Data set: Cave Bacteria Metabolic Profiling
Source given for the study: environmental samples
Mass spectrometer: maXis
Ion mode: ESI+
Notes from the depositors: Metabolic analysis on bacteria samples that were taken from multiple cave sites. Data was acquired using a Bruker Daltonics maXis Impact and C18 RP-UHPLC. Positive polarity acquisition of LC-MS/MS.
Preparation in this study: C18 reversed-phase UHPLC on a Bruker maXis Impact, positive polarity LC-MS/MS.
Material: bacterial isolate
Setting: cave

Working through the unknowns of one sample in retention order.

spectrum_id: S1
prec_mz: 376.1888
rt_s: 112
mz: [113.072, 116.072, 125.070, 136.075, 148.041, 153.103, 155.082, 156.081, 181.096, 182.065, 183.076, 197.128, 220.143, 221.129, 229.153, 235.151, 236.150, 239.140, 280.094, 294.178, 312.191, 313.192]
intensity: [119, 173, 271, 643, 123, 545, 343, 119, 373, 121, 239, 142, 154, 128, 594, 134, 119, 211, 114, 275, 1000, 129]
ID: Best ion formula, uncertain: C19H26N3O5+. This scan alone may not settle the call.
Peak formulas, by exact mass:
- 113.072 = C5H9N2O+
- 116.072 = C5H10NO2+
- 125.070 = C6H9N2O+
- 136.075 = C8H10NO+
- 148.041 = C8H6NO2+
- 153.103 = C8H13N2O+
- 155.082 = C7H11N2O2+
- 156.081 = C11H10N+
- 181.096 = C9H13N2O2+
- 183.076 = C8H11N2O3+
- 197.128 = C10H17N2O2+
- 220.143 = C12H18N3O+
- 221.129 = C12H17N2O2+
- 229.153 = C11H21N2O3+
- 235.151 = C18H19+
- 239.140 = C12H19N2O3+
- 294.178 = C15H24N3O3+ (C4H2O2 lost)

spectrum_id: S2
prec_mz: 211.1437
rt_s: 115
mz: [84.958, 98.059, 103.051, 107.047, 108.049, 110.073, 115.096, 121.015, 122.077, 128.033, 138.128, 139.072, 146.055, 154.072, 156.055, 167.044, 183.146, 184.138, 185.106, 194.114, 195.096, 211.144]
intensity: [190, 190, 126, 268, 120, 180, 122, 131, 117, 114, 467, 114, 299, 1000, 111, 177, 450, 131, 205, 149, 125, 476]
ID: [M+H]+ of C11H18N2O2; a weak lead is Cyclo(proline-leucine), CC(C)CC1NC(=O)C2CCCN2C1=O or something close to it. Some main peaks are unassigned, so the spectrum may be mixed.

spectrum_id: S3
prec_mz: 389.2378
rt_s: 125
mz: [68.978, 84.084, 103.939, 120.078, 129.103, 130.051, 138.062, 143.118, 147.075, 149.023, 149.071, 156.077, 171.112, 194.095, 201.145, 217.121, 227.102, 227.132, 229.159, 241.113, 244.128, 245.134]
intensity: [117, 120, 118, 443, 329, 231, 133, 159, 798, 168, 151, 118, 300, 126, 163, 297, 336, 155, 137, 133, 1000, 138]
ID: Best ion formula, uncertain: C17H33N4O6+. This scan alone may not settle the call.
Peak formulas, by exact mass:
- 129.103 = C6H13N2O+
- 130.051 = C5H8NO3+
- 143.118 = C7H15N2O+
- 147.075 = C5H11N2O3+
- 149.023 = C8H5O3+
- 149.071 = C8H9N2O+
- 156.077 = C6H10N3O2+
- 171.112 = C8H15N2O2+
- 194.095 = C14H12N+
- 227.102 = C10H15N2O4+
- 241.113 = C6H17N4O6+
- 244.128 = C10H18N3O4+

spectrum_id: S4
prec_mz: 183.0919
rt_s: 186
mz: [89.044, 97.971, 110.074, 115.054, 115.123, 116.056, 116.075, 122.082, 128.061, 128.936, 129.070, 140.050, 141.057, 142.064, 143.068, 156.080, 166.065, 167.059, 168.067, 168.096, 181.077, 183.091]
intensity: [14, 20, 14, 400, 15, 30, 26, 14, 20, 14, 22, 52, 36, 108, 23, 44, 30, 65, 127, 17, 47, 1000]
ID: Likely Harman, Cc1nccc2c1[nH]c1ccccc12 (C12H10N2, [M+H]+). Likely class: Harmala alkaloids.
Chance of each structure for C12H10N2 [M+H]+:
- 0.89 Harman, Cc1nccc2c1[nH]c1ccccc12
- 0.11 not listed
Peak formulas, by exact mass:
- 115.054 = C9H7+ (C3H4N2 lost)
- 129.070 = C10H9+ (C2H2N2 lost)
- 140.050 = C10H6N+ (C2H5N lost)
- 142.064 = C10H8N+ (C2H3N lost)
- 156.080 = C11H10N+ (HCN lost)
- 166.065 = C12H8N+ (NH3 lost)
- 167.059 = C11H7N2+ (CH4 lost)
- 183.091 = C12H11N2+ (precursor)

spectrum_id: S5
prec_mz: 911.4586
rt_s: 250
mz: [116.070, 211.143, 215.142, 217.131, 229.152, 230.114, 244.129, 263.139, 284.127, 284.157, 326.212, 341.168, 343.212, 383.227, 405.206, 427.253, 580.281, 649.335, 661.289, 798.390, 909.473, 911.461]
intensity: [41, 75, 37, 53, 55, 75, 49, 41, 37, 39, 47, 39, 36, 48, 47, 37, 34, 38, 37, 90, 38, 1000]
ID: Likely formula C46H64N8O10 ([M+Na]+, ion C46H64N8NaO10+). Likely class: Carboxylic acids and derivatives. Another ion of the same compound would help confirm this.

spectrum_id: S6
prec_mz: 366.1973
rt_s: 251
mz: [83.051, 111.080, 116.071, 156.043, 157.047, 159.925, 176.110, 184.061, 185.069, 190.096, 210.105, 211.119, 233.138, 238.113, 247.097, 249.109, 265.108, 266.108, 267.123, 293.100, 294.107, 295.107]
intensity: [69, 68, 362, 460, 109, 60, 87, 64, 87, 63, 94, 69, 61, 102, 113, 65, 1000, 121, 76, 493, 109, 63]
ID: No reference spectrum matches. No formula scored well. Low-mass fragments fit 116.071 C5H10NO2+, 83.051 C5H7O+.

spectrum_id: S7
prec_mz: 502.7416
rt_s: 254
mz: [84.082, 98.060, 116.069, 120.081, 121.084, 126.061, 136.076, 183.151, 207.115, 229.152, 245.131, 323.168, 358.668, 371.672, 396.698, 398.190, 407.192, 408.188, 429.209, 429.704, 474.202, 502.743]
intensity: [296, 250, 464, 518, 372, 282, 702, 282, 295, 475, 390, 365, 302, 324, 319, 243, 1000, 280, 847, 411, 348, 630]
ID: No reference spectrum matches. No formula scored well. Low-mass fragments fit 121.084 C5H13O3+, 116.069 C5H10NO2+, 84.082 C5H10N+. Often a marker: 84.082 (lysine or pipecolate immonium); isomers are possible.

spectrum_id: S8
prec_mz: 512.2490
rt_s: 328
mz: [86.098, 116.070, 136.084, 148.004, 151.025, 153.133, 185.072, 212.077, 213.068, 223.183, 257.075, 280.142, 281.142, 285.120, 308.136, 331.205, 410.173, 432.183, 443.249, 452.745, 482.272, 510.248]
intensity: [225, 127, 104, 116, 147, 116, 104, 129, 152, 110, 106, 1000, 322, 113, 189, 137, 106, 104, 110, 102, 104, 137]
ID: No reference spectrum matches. No formula scored well. Low-mass fragments fit 116.070 C5H10NO2+, 86.098 C5H12N+. Often a marker: 86.098 (leucine or isoleucine immonium); isomers are possible.

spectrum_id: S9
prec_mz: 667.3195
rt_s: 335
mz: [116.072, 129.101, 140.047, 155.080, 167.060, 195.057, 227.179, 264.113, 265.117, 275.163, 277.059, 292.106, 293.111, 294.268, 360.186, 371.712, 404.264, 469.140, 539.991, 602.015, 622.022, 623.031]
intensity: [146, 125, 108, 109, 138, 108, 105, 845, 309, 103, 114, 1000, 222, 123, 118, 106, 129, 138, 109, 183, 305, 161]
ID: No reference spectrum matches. No formula scored well. Low-mass fragments fit 116.072 C5H10NO2+.

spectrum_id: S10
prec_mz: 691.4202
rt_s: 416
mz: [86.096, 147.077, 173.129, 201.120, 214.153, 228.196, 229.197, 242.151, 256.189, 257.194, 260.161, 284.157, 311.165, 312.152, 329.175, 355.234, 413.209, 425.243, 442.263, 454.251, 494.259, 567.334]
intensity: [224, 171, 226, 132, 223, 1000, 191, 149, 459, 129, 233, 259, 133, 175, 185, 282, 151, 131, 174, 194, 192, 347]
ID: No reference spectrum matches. No formula scored well. Low-mass fragments fit 86.096 C5H12N+. Often a marker: 86.096 (leucine or isoleucine immonium); isomers are possible.

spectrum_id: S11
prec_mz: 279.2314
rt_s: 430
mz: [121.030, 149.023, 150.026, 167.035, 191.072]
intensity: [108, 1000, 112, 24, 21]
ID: Best ion formula, uncertain: C18H31O2+. Another ion of the same compound would help confirm this. Some main peaks are unassigned, so the spectrum may be mixed.

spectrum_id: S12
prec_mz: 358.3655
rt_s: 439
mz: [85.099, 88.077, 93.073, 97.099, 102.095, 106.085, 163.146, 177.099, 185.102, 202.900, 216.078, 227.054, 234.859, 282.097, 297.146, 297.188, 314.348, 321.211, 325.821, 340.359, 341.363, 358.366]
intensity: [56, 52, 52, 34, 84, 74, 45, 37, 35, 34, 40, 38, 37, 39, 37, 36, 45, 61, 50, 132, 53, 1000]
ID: Best ion formula, uncertain: C22H48NO2+. This scan alone may not settle the call.

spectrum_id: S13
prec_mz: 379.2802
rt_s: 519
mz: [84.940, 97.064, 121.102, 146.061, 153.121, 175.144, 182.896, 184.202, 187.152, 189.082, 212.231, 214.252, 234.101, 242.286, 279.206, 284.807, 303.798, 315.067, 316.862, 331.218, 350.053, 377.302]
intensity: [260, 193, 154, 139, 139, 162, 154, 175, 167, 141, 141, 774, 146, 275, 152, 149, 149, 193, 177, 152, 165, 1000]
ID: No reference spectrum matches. No formula scored well. Low-mass fragments fit 121.102 C9H13+.

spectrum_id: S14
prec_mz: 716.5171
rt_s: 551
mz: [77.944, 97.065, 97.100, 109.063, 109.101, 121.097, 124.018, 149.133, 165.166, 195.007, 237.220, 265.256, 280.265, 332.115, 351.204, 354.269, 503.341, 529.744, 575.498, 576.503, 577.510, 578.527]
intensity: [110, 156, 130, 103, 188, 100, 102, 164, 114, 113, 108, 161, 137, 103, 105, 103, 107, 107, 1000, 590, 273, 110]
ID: Probably PE 34:2, C39H74NO8P, as [M+H]+.
Peak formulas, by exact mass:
- 97.065 = C6H9O+
- 97.100 = C7H13+
- 109.101 = C8H13+
- 149.133 = C11H17+
- 237.220 = C16H29O+
- 280.265 = C18H34NO+
- 576.503 = C36H66NO4+

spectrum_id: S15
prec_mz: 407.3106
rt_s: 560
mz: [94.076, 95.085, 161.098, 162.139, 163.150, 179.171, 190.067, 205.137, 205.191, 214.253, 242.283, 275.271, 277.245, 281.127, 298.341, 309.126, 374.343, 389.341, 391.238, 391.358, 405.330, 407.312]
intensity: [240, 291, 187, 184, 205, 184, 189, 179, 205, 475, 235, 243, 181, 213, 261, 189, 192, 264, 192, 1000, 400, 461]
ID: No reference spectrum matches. No formula scored well. Losses from the precursor: C5H8O4 to 275.271. Low-mass fragments fit 163.150 C12H19+.

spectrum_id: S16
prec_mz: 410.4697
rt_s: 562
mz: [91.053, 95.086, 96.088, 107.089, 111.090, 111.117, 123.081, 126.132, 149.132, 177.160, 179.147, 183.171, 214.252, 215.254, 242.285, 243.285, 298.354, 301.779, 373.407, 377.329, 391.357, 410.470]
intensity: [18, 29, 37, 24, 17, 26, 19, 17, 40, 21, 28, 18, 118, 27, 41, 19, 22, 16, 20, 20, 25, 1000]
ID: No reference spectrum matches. Tentative formulas, best first: C28H60N+, score 0.20. Low-mass fragments fit 111.117 C8H15+, 95.086 C7H11+.

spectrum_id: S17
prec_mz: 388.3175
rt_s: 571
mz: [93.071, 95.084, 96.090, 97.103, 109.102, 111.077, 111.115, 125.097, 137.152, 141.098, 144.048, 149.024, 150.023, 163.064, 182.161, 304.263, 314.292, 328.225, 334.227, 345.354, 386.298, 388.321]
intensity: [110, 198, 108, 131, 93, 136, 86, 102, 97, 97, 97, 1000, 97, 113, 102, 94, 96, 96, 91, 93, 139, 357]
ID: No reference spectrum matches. No formula scored well. Low-mass fragments fit 111.115 C8H15+, 109.102 C8H13+, 97.103 C7H13+, 93.071 C7H9+.

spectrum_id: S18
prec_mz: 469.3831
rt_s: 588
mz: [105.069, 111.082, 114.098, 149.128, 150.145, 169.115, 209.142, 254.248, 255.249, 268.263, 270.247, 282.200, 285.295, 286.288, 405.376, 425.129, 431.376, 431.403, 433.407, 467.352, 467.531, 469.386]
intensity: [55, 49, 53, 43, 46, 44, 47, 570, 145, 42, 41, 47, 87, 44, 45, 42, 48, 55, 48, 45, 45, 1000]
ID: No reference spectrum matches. No formula scored well.

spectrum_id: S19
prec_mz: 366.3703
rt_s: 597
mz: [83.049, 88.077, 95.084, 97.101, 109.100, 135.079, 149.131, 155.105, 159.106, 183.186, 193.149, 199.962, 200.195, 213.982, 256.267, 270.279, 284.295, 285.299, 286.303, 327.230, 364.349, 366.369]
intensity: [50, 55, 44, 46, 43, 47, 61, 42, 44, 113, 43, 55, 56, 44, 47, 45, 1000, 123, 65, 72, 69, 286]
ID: Best ion formula, uncertain: C24H48NO+.
Peak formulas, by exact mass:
- 83.049 = C5H7O+
- 88.077 = C4H10NO+
- 95.084 = C7H11+
- 97.101 = C7H13+
- 109.100 = C8H13+
- 149.131 = C11H17+
- 270.279 = C17H36NO+ (C7H12 lost)
- 284.295 = C18H38NO+ (C6H10 lost)
- 366.369 = C24H48NO+ (precursor)

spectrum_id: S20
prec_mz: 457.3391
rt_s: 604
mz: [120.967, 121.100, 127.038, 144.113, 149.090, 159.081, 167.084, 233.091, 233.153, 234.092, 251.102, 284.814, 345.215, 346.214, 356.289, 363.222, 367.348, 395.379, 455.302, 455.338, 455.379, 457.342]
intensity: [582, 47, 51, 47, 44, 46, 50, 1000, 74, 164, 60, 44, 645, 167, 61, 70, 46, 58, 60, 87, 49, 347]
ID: Likely Tris(2-ethylhexyl)phosphate, CCCCC(CC)COP(=O)(OCC(CC)CCCC)OCC(CC)CCCC (C24H51O4P, [M+Na]+). Likely class: Organic phosphoric acids and derivatives.
Chance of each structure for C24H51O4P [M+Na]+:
- 0.79 Tris(2-ethylhexyl)phosphate, CCCCC(CC)COP(=O)(OCC(CC)CCCC)OCC(CC)CCCC
- 0.05 trioctyl phosphate, CCCCCCCCOP(=O)(OCCCCCCCC)OCCCCCCCC
- 0.16 not listed
Peak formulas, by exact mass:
- 345.215 = C16H35NaO4P+

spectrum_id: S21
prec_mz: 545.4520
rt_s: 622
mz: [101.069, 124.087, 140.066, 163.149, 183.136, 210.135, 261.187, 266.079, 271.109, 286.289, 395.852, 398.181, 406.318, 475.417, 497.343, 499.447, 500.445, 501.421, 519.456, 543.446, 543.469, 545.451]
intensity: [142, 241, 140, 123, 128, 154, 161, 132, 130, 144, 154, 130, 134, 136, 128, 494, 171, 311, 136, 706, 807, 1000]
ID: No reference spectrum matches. No formula scored well. Losses from the precursor: CH2O2 to 499.447. Low-mass fragments fit 101.069 C4H9N2O+.

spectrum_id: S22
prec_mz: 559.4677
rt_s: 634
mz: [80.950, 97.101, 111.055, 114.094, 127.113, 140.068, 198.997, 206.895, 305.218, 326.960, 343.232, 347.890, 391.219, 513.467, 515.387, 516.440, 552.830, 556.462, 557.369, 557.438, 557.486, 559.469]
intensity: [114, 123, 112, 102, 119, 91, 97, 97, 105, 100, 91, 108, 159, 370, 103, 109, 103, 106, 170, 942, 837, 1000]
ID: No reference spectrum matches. No formula scored well. Losses from the precursor: CH2O2 to 513.467. Low-mass fragments fit 127.113 C8H15O+, 97.101 C7H13+.
